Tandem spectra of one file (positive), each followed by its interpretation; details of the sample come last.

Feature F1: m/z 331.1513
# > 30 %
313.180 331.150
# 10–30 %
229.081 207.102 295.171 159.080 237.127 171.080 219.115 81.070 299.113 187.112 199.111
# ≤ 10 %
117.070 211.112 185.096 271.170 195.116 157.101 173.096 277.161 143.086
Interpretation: Ion formula C17H24NaO5+; adduct and structure open. Another ion of the same compound would help confirm this. The spectrum may be mixed. Retention time: 11.7 min. Collision energy 32.

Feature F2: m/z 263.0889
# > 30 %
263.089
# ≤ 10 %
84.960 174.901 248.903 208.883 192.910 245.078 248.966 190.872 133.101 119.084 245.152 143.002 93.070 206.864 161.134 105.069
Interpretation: Ion formula C12H16NaO5+; adduct and structure open. A better scan would help confirm this. Retention time: 11.8 min. Collision energy 32.

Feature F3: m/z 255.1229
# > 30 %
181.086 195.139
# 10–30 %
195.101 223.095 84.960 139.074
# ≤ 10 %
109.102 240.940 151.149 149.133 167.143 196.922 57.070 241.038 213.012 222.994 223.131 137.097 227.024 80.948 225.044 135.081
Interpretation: Tentative composition C13H19O5+. This spectrum alone may not be enough to confirm it. Retention time: 11.8 min. Collision energy 32.
Peak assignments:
  109.102 C8H13+
  149.133 C11H17+
  167.143 C11H19O+ loss of C2O4
  181.086 C10H13O3+ loss of C3H6O2
  195.101 C11H15O3+ loss of C2H4O2

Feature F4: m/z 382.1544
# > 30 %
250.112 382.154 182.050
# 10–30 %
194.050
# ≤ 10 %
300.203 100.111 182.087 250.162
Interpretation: Likely CSc1nc(NCC=C(C)C)c2ncn(C3OC(CO)C(O)C3O)c2n1 (C16H23N5O4S, [M+H]+). Likely class: Purine nucleosides. Retention time: 11.8 min. Collision energy 32.
Peak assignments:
  182.050 C6H8N5S+
  194.050 C7H8N5S+
  250.112 C11H16N5S+ (*n1cnc2c(NCC=C(C)C)nc(SC)nc21)
  382.154 precursor
Possible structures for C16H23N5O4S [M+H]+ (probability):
  CSc1nc(NCC=C(C)C)c2ncn(C3OC(CO)C(O)C3O)c2n1: 0.77
  none of these: 0.23

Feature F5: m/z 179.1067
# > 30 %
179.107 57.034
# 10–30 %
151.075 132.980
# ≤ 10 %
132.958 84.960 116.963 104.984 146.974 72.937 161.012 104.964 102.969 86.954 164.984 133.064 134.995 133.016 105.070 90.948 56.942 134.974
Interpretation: C11H15O2+; most likely C11H14O2 as [M+H]+. No structure assigned. Retention time: 11.8 min. Collision energy 32.

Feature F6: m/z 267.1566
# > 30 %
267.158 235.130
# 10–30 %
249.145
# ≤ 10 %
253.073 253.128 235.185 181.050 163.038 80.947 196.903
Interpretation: C13H24NaO4+; most likely C13H24O4 as [M+Na]+. No structure assigned. A better scan would help confirm this. Retention time: 11.8 min. Collision energy 32.
Peak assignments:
  235.130 C12H20NaO3+ loss of CH4O
  249.145 C13H22NaO3+ loss of H2O
  267.158 precursor
Possible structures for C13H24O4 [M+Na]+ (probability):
  Brassylic acid, O=C(O)CCCCCCCCCCCC(=O)O: 0.12
  none of these: 0.88

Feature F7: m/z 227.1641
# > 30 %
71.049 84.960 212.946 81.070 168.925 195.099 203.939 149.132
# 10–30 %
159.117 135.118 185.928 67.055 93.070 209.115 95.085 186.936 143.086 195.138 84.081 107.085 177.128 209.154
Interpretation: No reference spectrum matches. No formula scored well. Small ions: 149.132 C11H17+, 135.118 C10H15+, 107.085 C8H11+, 95.085 C7H11+, 93.070 C7H9+, 81.070 C6H9+, 71.049 C4H7O+, 67.055 C5H7+. The spectrum may be mixed. Retention time: 11.8 min. Collision energy 32.

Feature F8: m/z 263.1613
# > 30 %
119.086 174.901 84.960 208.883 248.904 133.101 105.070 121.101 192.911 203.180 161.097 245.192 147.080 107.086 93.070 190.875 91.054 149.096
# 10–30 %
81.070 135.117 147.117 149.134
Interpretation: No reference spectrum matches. No formula scored well. Small ions: 135.117 C10H15+, 121.101 C9H13+, 107.086 C8H11+, 93.070 C7H9+, 81.070 C6H9+. The spectrum may be mixed. Retention time: 11.8 min. Collision energy 32.

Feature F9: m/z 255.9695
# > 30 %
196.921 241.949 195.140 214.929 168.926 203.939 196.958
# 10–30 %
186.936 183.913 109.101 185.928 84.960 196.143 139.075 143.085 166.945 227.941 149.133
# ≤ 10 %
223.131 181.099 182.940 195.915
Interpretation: Reads as inorganic or metal-containing ion. The spectrum may be mixed. Retention time: 11.8 min. Collision energy 32.

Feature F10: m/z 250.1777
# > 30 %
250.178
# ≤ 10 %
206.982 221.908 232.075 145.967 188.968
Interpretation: Ion formula C13H25NNaO2+; adduct and structure open. Another ion of the same compound would help confirm this. Retention time: 11.8 min. Collision energy 32.

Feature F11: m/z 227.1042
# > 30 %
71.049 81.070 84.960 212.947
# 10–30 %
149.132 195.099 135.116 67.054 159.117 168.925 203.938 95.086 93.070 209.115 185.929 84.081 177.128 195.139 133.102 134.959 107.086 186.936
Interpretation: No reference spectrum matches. No formula scored well. Small ions: 159.117 C12H15+, 135.116 C10H15+, 133.102 C10H13+, 107.086 C8H11+, 95.086 C7H11+, 93.070 C7H9+, 84.081 C5H10N+, 81.070 C6H9+, 71.049 C4H7O+, 67.054 C5H7+. The spectrum may be mixed. Retention time: 11.8 min. Collision energy 32.

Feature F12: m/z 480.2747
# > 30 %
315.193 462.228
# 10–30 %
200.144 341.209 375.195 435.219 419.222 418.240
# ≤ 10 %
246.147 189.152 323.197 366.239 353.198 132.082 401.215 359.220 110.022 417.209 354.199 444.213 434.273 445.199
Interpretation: Tentative composition C29H38NO5+. A better scan would help confirm this. Retention time: 11.8 min. Collision energy 32.

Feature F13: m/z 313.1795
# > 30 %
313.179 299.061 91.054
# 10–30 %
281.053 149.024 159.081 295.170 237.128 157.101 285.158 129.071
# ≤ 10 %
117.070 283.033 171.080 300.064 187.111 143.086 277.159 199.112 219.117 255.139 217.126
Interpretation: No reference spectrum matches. No formula scored well. Small ions: 157.101 C12H13+, 143.086 C11H11+, 117.070 C9H9+, 91.054 C7H7+. Often a marker: 91.054 (benzyl or tropylium); isomers are possible. The spectrum may be mixed. Retention time: 11.8 min. Collision energy 32.

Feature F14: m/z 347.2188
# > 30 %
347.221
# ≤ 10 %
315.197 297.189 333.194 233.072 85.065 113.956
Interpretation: Tentative composition C19H32NaO4+. Another ion of the same compound would help confirm this. Retention time: 11.8 min. Collision energy 32.

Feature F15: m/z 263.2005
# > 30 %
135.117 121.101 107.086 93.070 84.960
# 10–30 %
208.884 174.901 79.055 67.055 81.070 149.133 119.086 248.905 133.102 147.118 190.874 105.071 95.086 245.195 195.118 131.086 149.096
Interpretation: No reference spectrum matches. Candidate ion formulas, none certain: C17H27O2+ (48% of fragment height). Under C17H27O2+: assigned ions: 149.133 C11H17+, 149.096 C10H13O+, 135.117 C10H15+, 133.102 C10H13+, 131.086 C10H11+, 121.101 C9H13+, 119.086 C9H11+, 107.086 C8H11+, 105.071 C8H9+, 95.086 C7H11+, 93.070 C7H9+, 81.070 C6H9+, 79.055 C6H7+, 67.055 C5H7+. The spectrum may be mixed. Retention time: 11.8 min. Collision energy 32.

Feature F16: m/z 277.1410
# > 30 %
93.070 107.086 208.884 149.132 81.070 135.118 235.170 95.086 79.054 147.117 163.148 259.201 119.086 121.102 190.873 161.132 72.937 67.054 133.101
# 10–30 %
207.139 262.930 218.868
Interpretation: C14H22NaO4+; most likely C14H22O4 as [M+Na]+. No structure assigned. Another ion of the same compound would help confirm this. The spectrum may be mixed. Retention time: 11.8 min. Collision energy 32.
Peak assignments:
  67.054 C5H7+
  79.054 C6H7+
  81.070 C6H9+
  93.070 C7H9+
  95.086 C7H11+
  107.086 C8H11+
  119.086 C9H11+
  121.102 C9H13+
  133.101 C10H13+
  147.117 C11H15+
  149.132 C11H17+
  161.132 C12H17+
  163.148 C12H19+
  207.139 C13H19O2+ loss of CH3NaO2

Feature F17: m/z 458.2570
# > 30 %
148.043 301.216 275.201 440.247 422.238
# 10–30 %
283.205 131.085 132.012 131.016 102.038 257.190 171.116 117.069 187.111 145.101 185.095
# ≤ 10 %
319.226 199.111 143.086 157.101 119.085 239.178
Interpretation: C23H40NO6S+; most likely C23H39NO6S as [M+H]+. No structure assigned. Retention time: 11.8 min. Collision energy 32.
Peak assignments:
  102.038 C4H8NS+
  117.069 C9H9+
  119.085 C9H11+
  131.016 C5H7O2S+
  131.085 C10H11+
  132.012 C4H6NO2S+
  143.086 C11H11+
  145.101 C11H13+
  148.043 C5H10NO2S+
  157.101 C12H13+
  171.116 C13H15+
  185.095 C13H13O+
  187.111 C13H15O+
  199.111 C14H15O+
  257.190 C18H25O+
  275.201 C18H27O2+
  283.205 C20H27O+
  301.216 C20H29O2+
  440.247 C23H38NO5S+ loss of H2O
Possible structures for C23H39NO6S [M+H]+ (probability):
  eLTB3, CCCCCC=CCC(O)CC=CC=CC(SCC(N)C(=O)O)C(O)CCCC(=O)O: 0.10
  none of these: 0.90

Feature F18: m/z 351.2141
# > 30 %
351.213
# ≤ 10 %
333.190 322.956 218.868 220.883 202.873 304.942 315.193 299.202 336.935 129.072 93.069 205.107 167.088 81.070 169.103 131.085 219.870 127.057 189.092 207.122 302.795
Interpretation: Tentative composition C18H32NaO5+. A better scan would help confirm this. Retention time: 11.8 min. Collision energy 32.

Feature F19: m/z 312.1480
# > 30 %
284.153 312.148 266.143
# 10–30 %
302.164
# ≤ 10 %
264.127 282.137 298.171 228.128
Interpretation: Reads as calcium adduct ion (CaC14H26NO4+). Retention time: 11.9 min. Collision energy 32.

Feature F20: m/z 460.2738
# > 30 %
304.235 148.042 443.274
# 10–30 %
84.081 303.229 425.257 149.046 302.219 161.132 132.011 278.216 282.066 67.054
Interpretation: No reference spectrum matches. No formula scored well. Small ions: 161.132 C12H17+, 84.081 C5H10N+. Often a marker: 84.081 (lysine or pipecolate immonium); isomers are possible. Retention time: 11.9 min. Collision energy 32.

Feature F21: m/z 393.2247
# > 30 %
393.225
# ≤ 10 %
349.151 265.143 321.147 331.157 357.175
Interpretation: Tentative composition C20H34NaO6+. Retention time: 11.9 min. Collision energy 32.

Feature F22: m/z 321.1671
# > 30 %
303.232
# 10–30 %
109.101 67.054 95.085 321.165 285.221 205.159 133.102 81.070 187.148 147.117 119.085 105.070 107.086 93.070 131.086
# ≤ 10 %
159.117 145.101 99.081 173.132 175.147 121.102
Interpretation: Tentative composition C16H26NaO5+. A better scan would help confirm this. The spectrum may be mixed. Retention time: 11.9 min. Collision energy 32.
Peak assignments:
  67.054 C5H7+
  81.070 C6H9+
  93.070 C7H9+
  95.085 C7H11+
  99.081 C6H11O+
  105.070 C8H9+
  107.086 C8H11+
  109.101 C8H13+
  119.085 C9H11+
  121.102 C9H13+
  131.086 C10H11+
  133.102 C10H13+
  145.101 C11H13+
  147.117 C11H15+
  159.117 C12H15+
  173.132 C13H17+
  187.148 C14H19+
  205.159 C14H21O+
  321.165 precursor

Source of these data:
Sample origin: Homo sapiens
MS platform: Thermo Q Exactive HF-X Orbitrap
Birth outcome: Live birth
Material: seminal plasma
Clinical group: normal semen quality
This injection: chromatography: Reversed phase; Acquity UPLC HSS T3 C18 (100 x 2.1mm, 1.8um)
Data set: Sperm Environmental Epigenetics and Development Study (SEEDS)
